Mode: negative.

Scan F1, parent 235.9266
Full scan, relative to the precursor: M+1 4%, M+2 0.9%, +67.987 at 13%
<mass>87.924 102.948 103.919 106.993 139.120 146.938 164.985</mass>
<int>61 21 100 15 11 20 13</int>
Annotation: Reads as inorganic or metal-containing ion. Retention 0.6 min. Energy setting: 30.

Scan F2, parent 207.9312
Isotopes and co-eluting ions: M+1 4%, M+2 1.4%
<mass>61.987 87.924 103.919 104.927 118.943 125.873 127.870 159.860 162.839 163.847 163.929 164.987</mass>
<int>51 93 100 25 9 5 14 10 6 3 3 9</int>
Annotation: Reads as inorganic or metal-containing ion. Retention 0.6 min. Energy setting: 30.

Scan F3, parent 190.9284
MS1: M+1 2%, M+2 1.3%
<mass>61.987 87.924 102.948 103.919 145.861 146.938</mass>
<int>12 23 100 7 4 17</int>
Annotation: Reads as inorganic or metal-containing ion. Retention 0.6 min. Energy setting: 30.

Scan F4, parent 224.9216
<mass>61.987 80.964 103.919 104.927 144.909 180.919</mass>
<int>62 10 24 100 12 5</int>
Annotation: Reads as inorganic or metal-containing ion. The spectrum may be mixed. Retention 0.6 min. Energy setting: 30.

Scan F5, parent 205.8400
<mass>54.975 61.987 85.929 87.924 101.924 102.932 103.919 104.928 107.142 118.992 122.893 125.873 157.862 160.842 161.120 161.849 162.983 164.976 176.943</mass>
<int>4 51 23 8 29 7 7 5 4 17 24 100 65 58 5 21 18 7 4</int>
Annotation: Reads as inorganic or metal-containing ion. The spectrum may be mixed. Retention 0.7 min. Energy setting: 30.

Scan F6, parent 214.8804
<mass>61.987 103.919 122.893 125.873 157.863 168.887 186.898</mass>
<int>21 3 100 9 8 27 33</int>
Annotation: Reads as inorganic or metal-containing ion. Retention 0.7 min. Energy setting: 30.

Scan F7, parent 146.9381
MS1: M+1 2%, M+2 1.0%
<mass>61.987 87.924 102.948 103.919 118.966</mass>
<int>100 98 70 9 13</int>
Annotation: Reads as inorganic or metal-containing ion. Retention 0.7 min. Energy setting: 30.

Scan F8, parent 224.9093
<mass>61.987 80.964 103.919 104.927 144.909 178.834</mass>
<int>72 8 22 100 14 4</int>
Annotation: Reads as inorganic or metal-containing ion. The spectrum may be mixed. Retention 0.7 min. Energy setting: 30.

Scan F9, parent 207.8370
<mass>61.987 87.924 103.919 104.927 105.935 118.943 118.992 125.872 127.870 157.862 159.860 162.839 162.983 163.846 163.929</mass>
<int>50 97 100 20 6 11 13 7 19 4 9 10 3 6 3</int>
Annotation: Reads as inorganic or metal-containing ion. The spectrum may be mixed. Retention 0.7 min. Energy setting: 30.

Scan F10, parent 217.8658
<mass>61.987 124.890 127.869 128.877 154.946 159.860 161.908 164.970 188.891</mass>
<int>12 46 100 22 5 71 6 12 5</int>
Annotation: Reads as inorganic or metal-containing ion. Retention 0.7 min. Energy setting: 30.

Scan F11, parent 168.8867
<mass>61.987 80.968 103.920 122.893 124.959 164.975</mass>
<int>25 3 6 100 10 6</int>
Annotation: Reads as inorganic or metal-containing ion. The spectrum may be mixed. Retention 0.7 min. Energy setting: 30.

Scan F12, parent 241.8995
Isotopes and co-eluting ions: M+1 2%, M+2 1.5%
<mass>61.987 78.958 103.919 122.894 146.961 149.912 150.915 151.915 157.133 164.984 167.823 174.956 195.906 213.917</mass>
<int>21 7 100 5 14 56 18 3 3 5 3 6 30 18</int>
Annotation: Reads as inorganic or metal-containing ion. Retention 0.7 min. Energy setting: 30.

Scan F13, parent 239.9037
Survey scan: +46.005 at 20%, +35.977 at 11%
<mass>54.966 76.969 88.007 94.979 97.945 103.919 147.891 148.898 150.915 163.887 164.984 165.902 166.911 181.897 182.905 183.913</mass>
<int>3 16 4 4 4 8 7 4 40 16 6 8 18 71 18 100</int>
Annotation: Reads as inorganic or metal-containing ion. Retention 0.7 min. Energy setting: 30.

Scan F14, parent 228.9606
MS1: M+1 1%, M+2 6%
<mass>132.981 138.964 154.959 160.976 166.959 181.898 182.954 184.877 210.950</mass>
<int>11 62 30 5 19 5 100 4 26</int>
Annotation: Reads as inorganic or metal-containing ion. Retention 0.7 min. Energy setting: 30.

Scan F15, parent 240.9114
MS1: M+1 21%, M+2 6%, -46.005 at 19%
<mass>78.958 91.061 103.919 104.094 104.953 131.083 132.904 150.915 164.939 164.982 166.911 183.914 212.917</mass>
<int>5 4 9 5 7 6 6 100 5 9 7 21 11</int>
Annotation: Reads as inorganic or metal-containing ion. Retention 0.7 min. Energy setting: 30.

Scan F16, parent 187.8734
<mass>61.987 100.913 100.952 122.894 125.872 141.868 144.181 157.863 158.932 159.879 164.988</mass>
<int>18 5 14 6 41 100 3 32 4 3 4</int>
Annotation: Reads as inorganic or metal-containing ion. The spectrum may be mixed. Retention 0.7 min. Energy setting: 30.

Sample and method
Organism or sample type: Homo sapiens
Acquired on: Thermo Q Exactive Orbitrap
This injection: time: 24 h; method: negative mode, reversed phase; strain: T24 bladder cancer cell line; material: cultured cells; chromatography: Reversed phase; Acquity UPLC HSS T3 (150 x 2.1mm,1.8um); treatment: Hypoxia plus glucose restriction
Project: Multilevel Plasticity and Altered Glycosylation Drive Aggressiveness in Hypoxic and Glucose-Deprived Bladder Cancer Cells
